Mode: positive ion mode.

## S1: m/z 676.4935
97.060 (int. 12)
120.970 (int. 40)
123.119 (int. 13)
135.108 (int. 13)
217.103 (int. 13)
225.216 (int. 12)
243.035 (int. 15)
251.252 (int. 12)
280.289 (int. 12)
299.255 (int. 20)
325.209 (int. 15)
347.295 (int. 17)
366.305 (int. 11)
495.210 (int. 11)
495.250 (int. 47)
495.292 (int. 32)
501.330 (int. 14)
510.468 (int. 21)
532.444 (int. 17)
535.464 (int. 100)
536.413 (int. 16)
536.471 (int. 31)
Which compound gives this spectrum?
Tentatively the lipid PE 31:1 (C36H70NO8P, [M+H]+). Retention time: 10.4 min.
Fragment ions: 510.468 C35H60NO+ (loss of CH11O7P); 347.295 C23H39O2+; 217.103 C17H13+

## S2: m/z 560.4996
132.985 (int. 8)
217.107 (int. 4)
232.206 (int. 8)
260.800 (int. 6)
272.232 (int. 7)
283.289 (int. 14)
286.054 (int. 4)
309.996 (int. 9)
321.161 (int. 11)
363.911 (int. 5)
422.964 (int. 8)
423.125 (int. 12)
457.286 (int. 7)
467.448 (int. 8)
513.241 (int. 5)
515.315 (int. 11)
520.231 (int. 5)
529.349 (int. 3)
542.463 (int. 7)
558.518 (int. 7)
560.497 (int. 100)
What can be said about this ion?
Ion formula C34H67NNaO3+; adduct and structure open. Another ion of the same compound would help confirm this. Retention time: 11.0 min.

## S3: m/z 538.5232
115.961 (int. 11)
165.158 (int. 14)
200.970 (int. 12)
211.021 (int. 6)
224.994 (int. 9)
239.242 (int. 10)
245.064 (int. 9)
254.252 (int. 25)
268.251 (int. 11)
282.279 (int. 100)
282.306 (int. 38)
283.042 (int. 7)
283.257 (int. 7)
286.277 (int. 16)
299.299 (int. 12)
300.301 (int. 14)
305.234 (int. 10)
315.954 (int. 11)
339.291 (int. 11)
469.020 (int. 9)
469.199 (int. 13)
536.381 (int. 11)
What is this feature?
Best ion formula, uncertain: C34H68NO3+. This scan alone may not settle the call. Some main peaks are unassigned, so the spectrum may be mixed. Retention time: 11.0 min.

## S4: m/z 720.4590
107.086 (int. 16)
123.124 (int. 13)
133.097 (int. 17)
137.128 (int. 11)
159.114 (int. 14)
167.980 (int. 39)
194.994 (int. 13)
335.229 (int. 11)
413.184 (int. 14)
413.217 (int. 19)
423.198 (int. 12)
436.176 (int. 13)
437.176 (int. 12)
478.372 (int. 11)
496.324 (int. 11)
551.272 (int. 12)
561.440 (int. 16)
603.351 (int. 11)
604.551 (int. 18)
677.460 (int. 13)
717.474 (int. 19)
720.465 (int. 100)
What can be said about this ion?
Low-mass fragments fit 133.097 C5H13N2O2+, 107.086 C8H11+. Retention time: 11.1 min.

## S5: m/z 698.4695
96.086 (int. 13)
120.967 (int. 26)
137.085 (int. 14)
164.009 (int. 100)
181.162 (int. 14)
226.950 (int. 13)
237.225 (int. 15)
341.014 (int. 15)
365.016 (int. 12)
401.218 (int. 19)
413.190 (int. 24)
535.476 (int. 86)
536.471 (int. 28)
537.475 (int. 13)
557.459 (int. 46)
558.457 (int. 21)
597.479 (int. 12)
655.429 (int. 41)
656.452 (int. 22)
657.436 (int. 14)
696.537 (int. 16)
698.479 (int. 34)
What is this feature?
Likely the lipid PE 31:1 (C36H70NO8P, [M+Na]+). Retention time: 11.2 min.
Fragment ions: 698.479 C36H70NNaO8P+ (precursor); 655.429 C34H65NaO8P+ (loss of C2H5N); 536.471 C33H62NO4+ (loss of C3H8NaO4P); 535.476 C34H63O4+ (loss of C2H7NNaO4P); 164.009 C2H8NNaO4P+; 120.967 C2H2O4P+

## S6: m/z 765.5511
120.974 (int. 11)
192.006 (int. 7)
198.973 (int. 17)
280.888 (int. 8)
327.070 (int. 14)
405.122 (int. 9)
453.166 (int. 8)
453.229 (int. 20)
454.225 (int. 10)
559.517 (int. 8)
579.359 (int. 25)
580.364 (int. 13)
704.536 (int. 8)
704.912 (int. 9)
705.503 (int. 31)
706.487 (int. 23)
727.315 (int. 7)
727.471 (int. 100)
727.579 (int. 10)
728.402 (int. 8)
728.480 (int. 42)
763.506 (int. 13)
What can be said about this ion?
Best ion formula, uncertain: C40H79NO10P+. The selected precursor is its M+1 isotope peak. Retention time: 12.1 min.

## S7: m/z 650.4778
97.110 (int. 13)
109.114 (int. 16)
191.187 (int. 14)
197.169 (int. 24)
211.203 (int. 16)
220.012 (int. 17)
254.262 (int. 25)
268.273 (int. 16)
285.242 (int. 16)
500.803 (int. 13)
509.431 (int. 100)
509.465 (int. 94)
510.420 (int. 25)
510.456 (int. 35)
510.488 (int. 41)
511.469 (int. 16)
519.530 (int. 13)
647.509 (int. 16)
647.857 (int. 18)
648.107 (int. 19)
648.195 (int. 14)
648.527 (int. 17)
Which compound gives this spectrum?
Ion C34H69NO8P+, likely [M+H]+ of C34H68NO8P; structure open. Retention time: 12.2 min.

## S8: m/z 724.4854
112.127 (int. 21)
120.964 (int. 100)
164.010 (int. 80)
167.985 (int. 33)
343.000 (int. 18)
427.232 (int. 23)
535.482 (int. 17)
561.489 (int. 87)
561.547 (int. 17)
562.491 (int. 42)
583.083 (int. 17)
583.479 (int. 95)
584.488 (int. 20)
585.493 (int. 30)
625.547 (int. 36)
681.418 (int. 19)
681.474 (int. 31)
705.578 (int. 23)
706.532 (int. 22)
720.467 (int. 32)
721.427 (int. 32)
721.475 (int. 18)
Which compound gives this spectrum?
Best ion formula, uncertain: C38H72NNaO8P+. Retention time: 12.2 min.

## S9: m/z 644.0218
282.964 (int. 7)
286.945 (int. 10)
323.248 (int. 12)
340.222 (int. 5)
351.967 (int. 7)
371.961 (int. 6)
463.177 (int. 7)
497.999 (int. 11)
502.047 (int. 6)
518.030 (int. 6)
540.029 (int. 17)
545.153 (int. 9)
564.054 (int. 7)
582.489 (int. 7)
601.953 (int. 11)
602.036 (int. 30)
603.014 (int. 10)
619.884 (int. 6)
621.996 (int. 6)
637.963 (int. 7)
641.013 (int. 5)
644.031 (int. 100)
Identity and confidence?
Mass differences fit HPO3 to 564.054. Retention time: 14.0 min.

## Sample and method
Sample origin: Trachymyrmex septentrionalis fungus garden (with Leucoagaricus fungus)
Acquired on: maXis
Sample: health: healthy; setting: North Carolina (colony collection site); latitude and longitude as deposited: 35.86 N, 78.76 W; method: UPLC C18 reversed phase, maXis Q-TOF, ESI positive; material: fungus garden; extract: dichloromethane-methanol 2:1
Data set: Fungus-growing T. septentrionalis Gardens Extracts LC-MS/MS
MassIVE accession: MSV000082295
